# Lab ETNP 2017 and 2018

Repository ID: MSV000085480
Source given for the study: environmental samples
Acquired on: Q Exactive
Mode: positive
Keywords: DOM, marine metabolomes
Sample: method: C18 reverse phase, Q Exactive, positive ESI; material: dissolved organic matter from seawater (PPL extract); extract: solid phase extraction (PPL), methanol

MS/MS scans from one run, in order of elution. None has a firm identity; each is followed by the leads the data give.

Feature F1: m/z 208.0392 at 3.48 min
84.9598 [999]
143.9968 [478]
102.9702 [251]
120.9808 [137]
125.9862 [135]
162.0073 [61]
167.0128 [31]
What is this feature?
Likely calcium adduct ion: CaC7H10N3O2+.

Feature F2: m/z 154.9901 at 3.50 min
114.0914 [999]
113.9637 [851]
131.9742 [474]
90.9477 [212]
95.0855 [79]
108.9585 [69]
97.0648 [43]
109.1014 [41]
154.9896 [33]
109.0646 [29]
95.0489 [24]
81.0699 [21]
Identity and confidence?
Likely iron adduct ion: FeC4H7N2O+.

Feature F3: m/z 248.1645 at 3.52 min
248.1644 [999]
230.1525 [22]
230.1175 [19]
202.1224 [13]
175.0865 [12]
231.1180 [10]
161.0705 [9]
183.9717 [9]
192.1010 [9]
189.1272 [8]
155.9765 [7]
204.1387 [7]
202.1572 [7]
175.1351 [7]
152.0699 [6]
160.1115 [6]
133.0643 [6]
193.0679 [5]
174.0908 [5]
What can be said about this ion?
Composition C15H22NO2+; not identified further.

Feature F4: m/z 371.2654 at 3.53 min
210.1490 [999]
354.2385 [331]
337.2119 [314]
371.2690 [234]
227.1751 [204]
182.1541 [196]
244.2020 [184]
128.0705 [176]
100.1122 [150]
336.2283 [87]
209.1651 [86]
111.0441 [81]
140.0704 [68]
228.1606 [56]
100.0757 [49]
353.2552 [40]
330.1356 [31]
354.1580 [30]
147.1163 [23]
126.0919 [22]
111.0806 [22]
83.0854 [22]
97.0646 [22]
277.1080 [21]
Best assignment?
Likely N'-[6-[(6-amino-6-oxohexanoyl)amino]hexyl]hexanediamide, NC(=O)CCCCC(=O)NCCCCCCNC(=O)CCCCC(N)=O (C18H34N4O4, [M+H]+).
Structure candidates for C18H34N4O4 [M+H]+, most likely first: N'-[6-[(6-amino-6-oxohexanoyl)amino]hexyl]hexanediamide, NC(=O)CCCCC(=O)NCCCCCCNC(=O)CCCCC(N)=O (0.76); other (0.24)
Fragment ions: m/z 100.0757 C5H10NO+; m/z 100.1122 C6H14N+; m/z 111.0441 C6H7O2+; m/z 128.0705 C6H10NO2+; m/z 140.0704 C7H10NO2+; m/z 182.1541 C11H20NO+; m/z 209.1651 C12H21N2O+; m/z 210.1490 C12H20NO2+; m/z 227.1751 C12H23N2O2+; m/z 244.2020 C12H26N3O2+; m/z 336.2283 C18H30N3O3+; m/z 354.2385 C18H32N3O4+; m/z 371.2690 C18H35N4O4+ (precursor)

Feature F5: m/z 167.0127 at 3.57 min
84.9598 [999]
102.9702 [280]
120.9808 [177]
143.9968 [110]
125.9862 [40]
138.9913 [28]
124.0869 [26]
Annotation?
Reads as inorganic or metal-containing ion.

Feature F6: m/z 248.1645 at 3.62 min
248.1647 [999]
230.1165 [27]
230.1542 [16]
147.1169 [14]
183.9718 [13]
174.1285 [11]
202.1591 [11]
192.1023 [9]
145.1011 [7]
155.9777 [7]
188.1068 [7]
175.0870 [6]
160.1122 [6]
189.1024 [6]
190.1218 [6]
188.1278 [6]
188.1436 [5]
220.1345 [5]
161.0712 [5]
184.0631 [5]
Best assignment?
Ion C15H22NO2+, likely [M+H]+ of C15H21NO2; structure open.
Structure candidates for C15H21NO2 [M+H]+, most likely first: Meperidine, CCOC(=O)C1(c2ccccc2)CCN(C)CC1 (0.16); Cc1ccc2c(n1)CC(C(=O)CCO)CCC2C (0.07); other (0.77)
Fragment ions: m/z 145.1011 C11H13+; m/z 147.1169 C11H15+; m/z 160.1122 C11H14N+; m/z 174.1285 C12H16N+; m/z 188.1068 C12H14NO+; m/z 188.1436 C13H18N+; m/z 190.1218 C12H16NO+; m/z 192.1023 C11H14NO2+; m/z 202.1591 C14H20N+; m/z 230.1542 C15H20NO+; m/z 248.1647 C15H22NO2+ (precursor)

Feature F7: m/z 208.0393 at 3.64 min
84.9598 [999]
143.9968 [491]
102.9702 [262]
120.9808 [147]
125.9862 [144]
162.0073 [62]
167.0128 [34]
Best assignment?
Likely calcium adduct ion: CaC7H10N3O2+.

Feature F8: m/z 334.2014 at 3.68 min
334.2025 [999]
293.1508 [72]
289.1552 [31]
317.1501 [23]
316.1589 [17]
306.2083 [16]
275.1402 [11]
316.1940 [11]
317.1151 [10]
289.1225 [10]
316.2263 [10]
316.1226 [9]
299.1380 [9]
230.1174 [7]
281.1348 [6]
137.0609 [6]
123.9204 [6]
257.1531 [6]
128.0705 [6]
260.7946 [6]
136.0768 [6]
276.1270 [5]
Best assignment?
Best ion formula, uncertain: C19H28NO4+. A better scan would help confirm this.

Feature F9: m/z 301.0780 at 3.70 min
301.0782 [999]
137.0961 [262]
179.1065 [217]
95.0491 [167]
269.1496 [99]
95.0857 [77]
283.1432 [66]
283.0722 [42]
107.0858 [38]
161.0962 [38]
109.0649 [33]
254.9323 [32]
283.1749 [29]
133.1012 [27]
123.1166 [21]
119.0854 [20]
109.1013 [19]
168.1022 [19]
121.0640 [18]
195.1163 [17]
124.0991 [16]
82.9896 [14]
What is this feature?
Low-mass fragments fit 137.0961 C9H13O+, 119.0854 C9H11+, 109.0649 C7H9O+, 107.0858 C8H11+, 95.0857 C7H11+, 95.0491 C6H7O+.

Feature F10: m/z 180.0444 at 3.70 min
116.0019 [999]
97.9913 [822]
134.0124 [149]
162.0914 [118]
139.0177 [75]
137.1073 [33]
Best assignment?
Likely calcium adduct ion: CaC6H10N3O+.

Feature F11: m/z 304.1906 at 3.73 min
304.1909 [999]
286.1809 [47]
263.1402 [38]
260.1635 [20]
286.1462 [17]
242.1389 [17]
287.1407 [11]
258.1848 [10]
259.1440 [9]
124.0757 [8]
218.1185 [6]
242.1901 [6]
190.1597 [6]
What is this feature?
Best ion formula, uncertain: C18H26NO3+.

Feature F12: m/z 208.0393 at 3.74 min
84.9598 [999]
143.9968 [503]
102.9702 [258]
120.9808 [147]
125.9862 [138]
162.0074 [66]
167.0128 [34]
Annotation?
Likely calcium adduct ion: CaC7H10N3O2+.

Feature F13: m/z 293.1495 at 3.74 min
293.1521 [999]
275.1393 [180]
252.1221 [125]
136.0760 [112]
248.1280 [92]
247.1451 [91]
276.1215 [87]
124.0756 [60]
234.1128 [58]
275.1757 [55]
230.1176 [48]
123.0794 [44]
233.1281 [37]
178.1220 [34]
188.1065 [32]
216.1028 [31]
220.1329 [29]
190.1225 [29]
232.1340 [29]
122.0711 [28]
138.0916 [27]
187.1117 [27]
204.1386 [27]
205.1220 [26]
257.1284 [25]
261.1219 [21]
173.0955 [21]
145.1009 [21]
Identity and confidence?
Mass differences fit H2O to 275.1393, CH3NO to 248.1280, CH2O2 to 247.1451, C2H4O2 to 233.1281. Low-mass fragments fit 145.1009 C11H13+, 138.0916 C8H12NO+, 136.0760 C8H10NO+, 124.0756 C7H10NO+, 122.0711 C6H8N3+.

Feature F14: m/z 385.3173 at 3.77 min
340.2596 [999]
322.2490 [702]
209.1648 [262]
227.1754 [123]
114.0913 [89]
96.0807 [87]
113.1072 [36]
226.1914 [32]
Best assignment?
Mass differences fit C2H7N to 340.2596. Candidate ion formulas, none certain: C20H41N4O3+ 0.82. The first would be C20H40N4O3 as [M+H]+. If C20H41N4O3+: main product ions: 340.2596 C18H34N3O3+, 322.2490 C18H32N3O2+, 227.1754 C12H23N2O2+, 209.1648 C12H21N2O+, 114.0913 C6H12NO+, 96.0807 C6H10N+.

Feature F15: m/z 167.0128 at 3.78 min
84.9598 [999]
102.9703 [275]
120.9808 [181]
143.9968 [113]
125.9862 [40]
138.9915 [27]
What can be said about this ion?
Reads as inorganic or metal-containing ion.

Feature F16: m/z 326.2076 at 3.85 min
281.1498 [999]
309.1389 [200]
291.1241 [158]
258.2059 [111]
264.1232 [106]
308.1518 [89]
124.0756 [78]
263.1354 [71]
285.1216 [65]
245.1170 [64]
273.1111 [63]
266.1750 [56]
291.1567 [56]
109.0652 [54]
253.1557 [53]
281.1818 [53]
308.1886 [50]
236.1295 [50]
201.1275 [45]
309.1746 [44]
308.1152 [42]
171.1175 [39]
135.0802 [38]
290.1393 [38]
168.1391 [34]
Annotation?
Mass differences fit C2H7N to 281.1498. Low-mass fragments fit 124.0756 C7H10NO+, 109.0652 C7H9O+. Candidate ion formulas, none certain: C16H28N3O4+ 0.13.

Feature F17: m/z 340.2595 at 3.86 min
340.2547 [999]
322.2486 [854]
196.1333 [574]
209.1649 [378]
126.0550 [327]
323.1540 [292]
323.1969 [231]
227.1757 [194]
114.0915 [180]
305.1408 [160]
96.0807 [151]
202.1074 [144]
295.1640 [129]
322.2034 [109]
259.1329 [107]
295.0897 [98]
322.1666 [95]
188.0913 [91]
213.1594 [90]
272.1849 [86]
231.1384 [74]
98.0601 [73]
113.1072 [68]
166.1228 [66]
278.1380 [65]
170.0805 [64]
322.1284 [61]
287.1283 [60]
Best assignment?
Mass differences fit H2O to 322.2486. Candidate ion formulas, none certain: C18H34N3O3+ 0.89. The first would be C18H33N3O3 as [M+H]+. If C18H34N3O3+: fragments: 322.2486 C18H32N3O2+, 227.1757 C12H23N2O2+, 213.1594 C11H21N2O2+, 209.1649 C12H21N2O+, 196.1333 C11H18NO2+, 170.0805 C8H12NO3+, 166.1228 C10H16NO+, 126.0550 C6H8NO2+, 114.0915 C6H12NO+, 113.1072 C6H13N2+, 98.0601 C5H8NO+, 96.0807 C6H10N+.

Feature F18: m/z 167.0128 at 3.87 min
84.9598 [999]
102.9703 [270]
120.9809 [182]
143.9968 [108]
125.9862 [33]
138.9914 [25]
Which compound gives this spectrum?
Reads as inorganic or metal-containing ion.

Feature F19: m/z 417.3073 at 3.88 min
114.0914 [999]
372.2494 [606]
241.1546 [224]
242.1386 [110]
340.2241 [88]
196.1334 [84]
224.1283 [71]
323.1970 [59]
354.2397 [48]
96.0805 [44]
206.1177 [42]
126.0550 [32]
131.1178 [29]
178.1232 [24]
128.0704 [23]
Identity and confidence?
Mass differences fit C2H7N to 372.2494. Candidate ion formulas, none certain: C20H41N4O5+ 0.57. The first would be C20H40N4O5 as [M+H]+. If C20H41N4O5+: assigned ions: 372.2494 C18H34N3O5+, 354.2397 C18H32N3O4+, 340.2241 C17H30N3O4+, 242.1386 C12H20NO4+, 241.1546 C12H21N2O3+, 224.1283 C12H18NO3+, 206.1177 C12H16NO2+, 196.1334 C11H18NO2+, 114.0914 C6H12NO+, 96.0805 C6H10N+.
